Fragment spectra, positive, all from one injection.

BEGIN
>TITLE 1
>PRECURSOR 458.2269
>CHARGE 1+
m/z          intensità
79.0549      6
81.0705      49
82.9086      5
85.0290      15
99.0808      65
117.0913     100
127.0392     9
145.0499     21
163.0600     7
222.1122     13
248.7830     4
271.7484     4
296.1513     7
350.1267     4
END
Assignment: Small ions: 117.0913 C6H13O2+, 99.0808 C6H11O+, 81.0705 C6H9+. Elutes at 1.9 min.

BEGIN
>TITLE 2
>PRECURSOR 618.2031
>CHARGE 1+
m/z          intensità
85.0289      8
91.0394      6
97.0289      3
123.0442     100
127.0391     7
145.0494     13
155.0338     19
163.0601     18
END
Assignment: Fragments: 163.0601 C6H11O5+, 155.0338 C7H7O4+, 145.0494 C6H9O4+, 123.0442 C7H7O2+. [M+NH4]+ of C26H32O16; a weak lead is O=C(OCc1ccc(OC2OC(CO)C(O)C(O)C2O)c(O)c1)c1ccc(O)c(OC2OC(CO)C(O)C(O)C2O)c1 or something close to it. (p = 0.52). Elutes at 4.0 min.

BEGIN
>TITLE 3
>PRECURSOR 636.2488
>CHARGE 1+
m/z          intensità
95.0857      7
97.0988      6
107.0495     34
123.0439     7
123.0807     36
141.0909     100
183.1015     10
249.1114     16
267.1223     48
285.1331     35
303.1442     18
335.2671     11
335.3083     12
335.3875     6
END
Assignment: Best ion formula, uncertain: C27H42NO16+. A better scan would help confirm this. (p = 0.73). Elutes at 4.1 min.

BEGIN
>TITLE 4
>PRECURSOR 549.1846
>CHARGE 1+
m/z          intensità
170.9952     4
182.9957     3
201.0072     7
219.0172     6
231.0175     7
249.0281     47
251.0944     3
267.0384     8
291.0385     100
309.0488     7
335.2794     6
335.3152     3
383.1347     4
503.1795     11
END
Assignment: Precursor loses CH2O2 to 503.1795. Best ion formula, uncertain: C23H33O15+. A better scan would help confirm this. Elutes at 4.2 min.

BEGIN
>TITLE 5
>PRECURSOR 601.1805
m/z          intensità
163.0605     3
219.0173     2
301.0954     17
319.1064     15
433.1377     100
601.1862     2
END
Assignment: Best ion formula, uncertain: C28H32NaO13+. The selected precursor is its M+2 isotope peak. Elutes at 4.3 min.

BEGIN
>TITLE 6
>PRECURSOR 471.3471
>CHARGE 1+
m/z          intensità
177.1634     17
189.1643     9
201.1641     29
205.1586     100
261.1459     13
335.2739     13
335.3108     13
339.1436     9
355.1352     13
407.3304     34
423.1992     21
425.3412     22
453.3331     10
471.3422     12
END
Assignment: Precursor loses CH2O2 to 425.3412, CH2O2 + H2O to 407.3304. Main product ions: 407.3304 C29H43O+, 205.1586 C14H21O+. Composition C30H47O4+; not identified further. (p = 1.00). Elutes at 4.3 min.
Ranked candidates: euscaphic acid, CC1CCC2(C(=O)O)CCC3(C)C(=CCC4C5(C)CC(O)C(O)C(C)(C)C5CCC43C)C2C1(C)O as [M+H-H2O]+ (0.30); Camaldulenic acid, CC1(C)CCC2(C(=O)O)CCC3(C)C(=C2C1)C=CC1C2(C)CC(O)C(O)C(C)(C)C2CCC13C as [M+H]+ (0.09); Lantic acid, CC1CCC2(C(=O)O)CCC3(C)C(=CCC4C56CCC(O)(OC5)C(C)(C)C6CCC43C)C2C1C as [M+H]+ (0.08); Goreishic acid I, CC1=C2C3=CCC4C5(C)CC(O)C(O)C(C)(C)C5CCC4(C)C3(C)CCC2(C(=O)O)CCC1C as [M+H]+ (0.07); Virgatic acid, CC1(C)CCC2(C(=O)O)CCC3(C)C(=CCC4C5(C)C(=O)CC(O)C(C)(C)C5CCC43C)C2C1 as [M+H]+ (0.05); something else (0.41)

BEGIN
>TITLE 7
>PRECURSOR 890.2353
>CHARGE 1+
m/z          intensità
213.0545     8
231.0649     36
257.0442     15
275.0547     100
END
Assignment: Best ion formula, uncertain: C40H44NO22+. This ion alone may not settle the call. (p = 0.55). Elutes at 4.4 min.

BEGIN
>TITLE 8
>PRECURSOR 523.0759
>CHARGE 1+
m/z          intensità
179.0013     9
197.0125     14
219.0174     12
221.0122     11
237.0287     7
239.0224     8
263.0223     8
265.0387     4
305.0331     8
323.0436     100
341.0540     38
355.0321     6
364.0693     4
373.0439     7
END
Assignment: Ranked ion formulas (unconfirmed): C20H19N4O11S+ (100% of fragment height). Elutes at 4.4 min.

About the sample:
Source: Origanum
Mass spectrometer: Orbitrap Fusion
Study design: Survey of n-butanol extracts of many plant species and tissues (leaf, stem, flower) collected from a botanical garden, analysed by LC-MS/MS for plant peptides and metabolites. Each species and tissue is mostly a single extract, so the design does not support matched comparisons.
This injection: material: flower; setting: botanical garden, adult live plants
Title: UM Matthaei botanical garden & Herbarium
Keywords: Plant peptides
